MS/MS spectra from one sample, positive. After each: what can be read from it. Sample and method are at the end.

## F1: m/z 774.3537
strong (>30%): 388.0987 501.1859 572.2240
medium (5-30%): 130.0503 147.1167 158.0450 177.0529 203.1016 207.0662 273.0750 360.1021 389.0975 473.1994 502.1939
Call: Fragments with one fitting formula: 147.1167 C11H15+. Formula: undetermined. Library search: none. RT 230 s.

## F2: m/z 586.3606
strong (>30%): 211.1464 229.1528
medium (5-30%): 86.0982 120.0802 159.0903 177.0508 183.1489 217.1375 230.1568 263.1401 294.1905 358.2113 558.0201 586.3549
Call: Fragments with one fitting formula: 120.0802 C8H10N+. Formula: undetermined. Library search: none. RT 268 s.

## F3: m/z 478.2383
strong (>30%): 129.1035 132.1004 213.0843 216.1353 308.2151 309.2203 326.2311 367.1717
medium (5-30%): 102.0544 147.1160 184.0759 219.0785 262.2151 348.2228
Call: Fragments with one fitting formula: 147.1160 C11H15+, 102.0544 C4H8NO2+. Formula: undetermined. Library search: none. RT 278 s.

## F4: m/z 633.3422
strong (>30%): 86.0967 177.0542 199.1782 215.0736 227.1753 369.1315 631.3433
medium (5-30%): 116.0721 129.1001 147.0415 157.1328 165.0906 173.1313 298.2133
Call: Fragments with one fitting formula: 157.1328 C8H17N2O+, 86.0967 C5H12N+. Formula: undetermined. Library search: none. RT 313 s.

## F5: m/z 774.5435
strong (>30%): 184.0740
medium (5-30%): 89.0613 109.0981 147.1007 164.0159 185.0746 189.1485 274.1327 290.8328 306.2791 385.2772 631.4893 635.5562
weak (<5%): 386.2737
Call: Best ion formula, uncertain: C45H77NO7P+. RT 580 s.

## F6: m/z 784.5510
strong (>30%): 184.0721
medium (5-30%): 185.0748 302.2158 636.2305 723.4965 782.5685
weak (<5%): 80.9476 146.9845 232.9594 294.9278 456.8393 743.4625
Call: Best ion formula, uncertain: C43H79NO9P+. RT 788 s.
Annotated peaks: m/z 146.9845 C4H4O4P+ | m/z 184.0721 C5H15NO4P+ | m/z 723.4965 C41H72O8P+ loss of C2H7NO

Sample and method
Source: Mus musculus
MS platform: maXis
Study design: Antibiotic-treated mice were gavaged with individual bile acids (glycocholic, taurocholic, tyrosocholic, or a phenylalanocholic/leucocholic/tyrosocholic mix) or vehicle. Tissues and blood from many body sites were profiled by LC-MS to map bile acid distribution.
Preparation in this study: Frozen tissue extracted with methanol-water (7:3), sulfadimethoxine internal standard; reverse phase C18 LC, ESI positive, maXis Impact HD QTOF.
Treatment: gavage of phenylalanocholic, leucocholic and tyrosocholic acid mix
Extract: methanol-water (7:3)
Background: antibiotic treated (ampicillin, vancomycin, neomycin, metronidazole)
Material: colon
Method: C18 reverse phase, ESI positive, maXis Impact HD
Health: healthy
Project: Antibiotic Mice All Tissue
